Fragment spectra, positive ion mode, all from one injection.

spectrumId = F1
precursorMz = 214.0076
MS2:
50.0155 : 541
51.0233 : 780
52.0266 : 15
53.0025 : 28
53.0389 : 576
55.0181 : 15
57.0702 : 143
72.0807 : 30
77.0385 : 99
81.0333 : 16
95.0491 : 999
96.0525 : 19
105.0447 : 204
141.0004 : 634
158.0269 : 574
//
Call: Candidate ion formulas, none certain: C9H9ClNOS+ 0.36; C8H9NO2PS+ 0.15. Retention time: 314 s.

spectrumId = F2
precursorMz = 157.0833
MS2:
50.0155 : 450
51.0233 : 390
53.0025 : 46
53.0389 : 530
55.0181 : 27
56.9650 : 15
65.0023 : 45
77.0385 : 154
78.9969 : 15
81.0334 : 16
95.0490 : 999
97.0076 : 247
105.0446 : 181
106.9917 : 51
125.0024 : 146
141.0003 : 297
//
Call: Ion formula probably C6H14NaO3+. This spectrum alone may not be enough to confirm it. Retention time: 317 s.

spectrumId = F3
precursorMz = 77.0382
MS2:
50.0155 : 455 "C4H2+•"
51.0233 : 999 "C4H3+ loss of C2H2"
53.0025 : 69
53.0389 : 105
55.9346 : 108
60.3418 : 14
64.1429 : 16
65.0023 : 18
66.4481 : 13
72.1086 : 16
72.9370 : 80
77.0385 : 120 "C6H5+ (precursor)"
//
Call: Ion formula probably C6H5+. Retention time: 317 s.
Possible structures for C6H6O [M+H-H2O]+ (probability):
  Phenol, Oc1ccccc1 (0.40)
  something else (0.60)

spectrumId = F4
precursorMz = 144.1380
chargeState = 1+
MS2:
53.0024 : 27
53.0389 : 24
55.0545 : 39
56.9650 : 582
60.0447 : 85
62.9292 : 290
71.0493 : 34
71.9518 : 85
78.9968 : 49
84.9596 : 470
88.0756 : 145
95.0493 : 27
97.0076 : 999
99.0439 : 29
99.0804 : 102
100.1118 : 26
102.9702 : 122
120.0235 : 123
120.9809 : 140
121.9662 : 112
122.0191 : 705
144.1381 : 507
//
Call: The ion is C8H18NO+. This scan alone may not settle the call. Much of the strong signal is not assigned to this ion. Retention time: 318 s.

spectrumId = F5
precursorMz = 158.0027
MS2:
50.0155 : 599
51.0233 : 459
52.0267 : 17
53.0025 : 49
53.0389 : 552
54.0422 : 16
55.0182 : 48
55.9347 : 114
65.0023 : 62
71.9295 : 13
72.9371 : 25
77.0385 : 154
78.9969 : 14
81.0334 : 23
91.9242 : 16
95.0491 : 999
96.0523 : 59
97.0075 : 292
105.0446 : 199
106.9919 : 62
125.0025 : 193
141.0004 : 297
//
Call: Fragments with one fitting formula: 53.0389 C4H5+, 51.0233 C4H3+. Retention time: 318 s.

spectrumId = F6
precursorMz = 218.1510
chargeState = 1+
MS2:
50.0155 : 376 "C4H2+•"
51.0233 : 619 "C4H3+"
52.0266 : 140
53.0389 : 257 "C4H5+"
54.0421 : 31
56.9651 : 999
57.0702 : 58 "C4H9+"
71.9518 : 33
77.0386 : 42 "C6H5+"
91.9230 : 89
95.0491 : 709 "C6H7O+"
96.0524 : 222
105.0446 : 137
137.0999 : 38
141.0002 : 204
142.9960 : 52
143.9998 : 71
160.0221 : 76
161.0259 : 127
218.1515 : 409 "C12H21NNaO+ (precursor)"
//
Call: Likely formula C12H21NO ([M+Na]+, ion C12H21NNaO+). Another ion of the same compound would help confirm this. Retention time: 318 s.

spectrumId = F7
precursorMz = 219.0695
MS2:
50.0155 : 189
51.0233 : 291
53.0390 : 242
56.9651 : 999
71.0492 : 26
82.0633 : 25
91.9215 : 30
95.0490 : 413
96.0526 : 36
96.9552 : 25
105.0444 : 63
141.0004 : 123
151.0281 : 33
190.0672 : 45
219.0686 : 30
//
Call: Fragments with one fitting formula: 105.0444 C6H5N2+, 95.0490 C6H7O+, 53.0390 C4H5+, 51.0233 C4H3+. Retention time: 319 s.

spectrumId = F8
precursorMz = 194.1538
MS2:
50.0155 : 27 "C4H2+•"
51.0233 : 126 "C4H3+"
55.0545 : 59 "C4H7+"
58.0654 : 51 "C3H8N+"
63.0230 : 27 "C5H3+"
65.0386 : 25 "C5H5+"
66.9387 : 34
67.0545 : 59 "C5H7+"
70.0652 : 34 "C4H8N+"
79.0543 : 39 "C6H7+"
81.0698 : 60 "C6H9+"
83.0365 : 26
84.0443 : 36 "C4H6NO+"
84.0803 : 35 "C5H10N+"
93.0700 : 37 "C7H9+"
95.0489 : 31 "C6H7O+ loss of C6H13N"
98.0601 : 40 "C5H8NO+ loss of C7H12"
107.0492 : 96 "C7H7O+ loss of C5H13N"
119.9745 : 25
135.0445 : 44
191.7862 : 26
194.1541 : 999 "C12H20NO+ (precursor)"
//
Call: Ion formula probably C12H20NO+. Retention time: 319 s.

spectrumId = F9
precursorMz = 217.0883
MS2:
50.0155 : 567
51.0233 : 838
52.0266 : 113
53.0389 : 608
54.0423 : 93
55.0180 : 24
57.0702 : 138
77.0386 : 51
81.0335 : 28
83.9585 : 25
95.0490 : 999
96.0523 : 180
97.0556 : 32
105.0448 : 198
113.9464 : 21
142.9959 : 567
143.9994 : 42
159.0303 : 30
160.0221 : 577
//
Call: Fragments with one fitting formula: 95.0490 C6H7O+, 57.0702 C4H9+, 53.0389 C4H5+, 51.0233 C4H3+. Candidate ion formulas, none certain: C10H17O3S+ 0.45. Retention time: 319 s.

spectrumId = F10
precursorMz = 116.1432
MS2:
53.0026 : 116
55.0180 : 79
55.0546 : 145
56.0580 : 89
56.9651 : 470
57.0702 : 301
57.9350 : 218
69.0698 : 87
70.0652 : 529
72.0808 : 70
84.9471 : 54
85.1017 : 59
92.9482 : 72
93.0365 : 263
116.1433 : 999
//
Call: Losses from the precursor: CH5N to 85.1017, C3H9N to 57.0702. Fragments with one fitting formula: 85.1017 C6H13+, 72.0808 C4H10N+, 57.0702 C4H9+. Retention time: 320 s.

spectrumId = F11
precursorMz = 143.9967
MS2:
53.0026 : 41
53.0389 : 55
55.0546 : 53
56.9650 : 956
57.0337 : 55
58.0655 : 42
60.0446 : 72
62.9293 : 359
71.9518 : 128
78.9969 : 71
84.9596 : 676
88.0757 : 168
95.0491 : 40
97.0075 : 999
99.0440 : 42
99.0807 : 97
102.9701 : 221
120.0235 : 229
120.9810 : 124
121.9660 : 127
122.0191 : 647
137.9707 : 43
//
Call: Unknown. Retention time: 320 s.

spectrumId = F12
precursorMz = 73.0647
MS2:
53.0388 : 46
53.3637 : 40
55.0545 : 999 "C4H7+ loss of H2O"
56.7777 : 54
59.4537 : 44
60.9581 : 54
62.2426 : 48
73.0647 : 216 "C4H9O+ (precursor)"
//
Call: Likely formula C4H8O ([M+H]+, ion C4H9O+). Retention time: 321 s.
Possible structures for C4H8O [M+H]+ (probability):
  Tetrahydrofuran, C1CCOC1 (0.34)
  Butanone, CCC(C)=O (0.08)
  2-methylpropanal, CC(C)C=O (0.06)
  Cyclobutanol, OC1CCC1 (0.03)
  something else (0.49)

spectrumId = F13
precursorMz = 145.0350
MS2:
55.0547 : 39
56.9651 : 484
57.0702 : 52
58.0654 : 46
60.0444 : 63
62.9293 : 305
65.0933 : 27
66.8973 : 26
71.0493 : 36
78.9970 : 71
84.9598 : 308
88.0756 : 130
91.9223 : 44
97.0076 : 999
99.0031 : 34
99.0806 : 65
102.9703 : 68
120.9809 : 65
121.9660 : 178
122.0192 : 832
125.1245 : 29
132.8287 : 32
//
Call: No confident match or formula. Retention time: 321 s.

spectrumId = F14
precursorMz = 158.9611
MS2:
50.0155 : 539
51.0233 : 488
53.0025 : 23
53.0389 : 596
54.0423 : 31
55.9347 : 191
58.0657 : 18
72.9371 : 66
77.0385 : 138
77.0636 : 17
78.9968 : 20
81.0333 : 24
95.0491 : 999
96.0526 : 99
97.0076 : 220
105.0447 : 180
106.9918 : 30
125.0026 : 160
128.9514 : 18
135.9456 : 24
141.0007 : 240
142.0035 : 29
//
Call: Reads as iron adduct ion (FeC3H5NO3+). This scan alone may not settle the call. Retention time: 322 s.

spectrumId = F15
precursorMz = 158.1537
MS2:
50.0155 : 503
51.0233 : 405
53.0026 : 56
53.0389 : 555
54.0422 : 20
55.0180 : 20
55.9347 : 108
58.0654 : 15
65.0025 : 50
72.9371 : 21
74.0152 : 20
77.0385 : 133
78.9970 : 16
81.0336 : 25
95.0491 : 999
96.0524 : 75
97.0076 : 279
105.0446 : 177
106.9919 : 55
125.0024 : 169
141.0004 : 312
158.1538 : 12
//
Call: Ion formula probably C9H20NO+. This spectrum alone may not be enough to confirm it. Much of the strong signal is not assigned to this ion. Retention time: 322 s.

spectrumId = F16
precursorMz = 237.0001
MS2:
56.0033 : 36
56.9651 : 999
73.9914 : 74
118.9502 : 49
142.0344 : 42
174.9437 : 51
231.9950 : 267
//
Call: Reads as calcium adduct ion (CaC8H9N2O2S+). Retention time: 323 s.

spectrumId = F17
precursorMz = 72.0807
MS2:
53.0389 : 43
55.0546 : 999 "C4H7+ loss of NH3"
57.0577 : 52
60.9580 : 199
61.8886 : 38
66.6662 : 42
72.0808 : 592 "C4H10N+ (precursor)"
//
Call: The ion is C4H10N+. Retention time: 323 s.

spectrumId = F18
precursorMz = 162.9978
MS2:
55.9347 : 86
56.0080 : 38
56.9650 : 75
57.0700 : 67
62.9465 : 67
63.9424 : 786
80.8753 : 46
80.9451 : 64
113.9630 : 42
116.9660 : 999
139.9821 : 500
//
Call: Likely inorganic or metal-containing ion. Retention time: 324 s.

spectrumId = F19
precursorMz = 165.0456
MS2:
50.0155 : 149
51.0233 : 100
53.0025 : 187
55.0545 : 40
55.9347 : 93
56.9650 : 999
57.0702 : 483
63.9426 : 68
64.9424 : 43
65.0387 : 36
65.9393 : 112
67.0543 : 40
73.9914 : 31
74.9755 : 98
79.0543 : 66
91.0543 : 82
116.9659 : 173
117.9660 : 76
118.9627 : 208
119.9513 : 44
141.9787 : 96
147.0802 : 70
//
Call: Fragments with one fitting formula: 91.0543 C7H7+, 79.0543 C6H7+, 51.0233 C4H3+. Retention time: 324 s.

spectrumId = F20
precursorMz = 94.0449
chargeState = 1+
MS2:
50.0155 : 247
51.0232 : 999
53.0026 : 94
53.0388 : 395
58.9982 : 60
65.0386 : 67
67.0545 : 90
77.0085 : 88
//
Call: Unknown. Retention time: 324 s.

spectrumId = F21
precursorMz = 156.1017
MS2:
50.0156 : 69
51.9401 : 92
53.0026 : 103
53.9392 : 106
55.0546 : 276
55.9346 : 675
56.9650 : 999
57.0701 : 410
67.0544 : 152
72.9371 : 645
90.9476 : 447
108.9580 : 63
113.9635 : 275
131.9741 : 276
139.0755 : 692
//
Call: The ion is C8H14NO2+. This scan alone may not settle the call. Much of the strong signal is not assigned to this ion. Retention time: 325 s.

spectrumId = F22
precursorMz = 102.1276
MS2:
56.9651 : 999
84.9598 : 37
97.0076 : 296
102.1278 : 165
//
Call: Ion formula probably C6H16N+. Much of the strong signal is not assigned to this ion. Retention time: 325 s.

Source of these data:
Organism or sample type: Homo sapiens
Instrument: Q Exactive
Study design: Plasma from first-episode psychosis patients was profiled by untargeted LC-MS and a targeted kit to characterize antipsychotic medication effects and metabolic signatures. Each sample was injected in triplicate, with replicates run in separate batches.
Clinical group: first episode psychosis
Material: plasma
Project: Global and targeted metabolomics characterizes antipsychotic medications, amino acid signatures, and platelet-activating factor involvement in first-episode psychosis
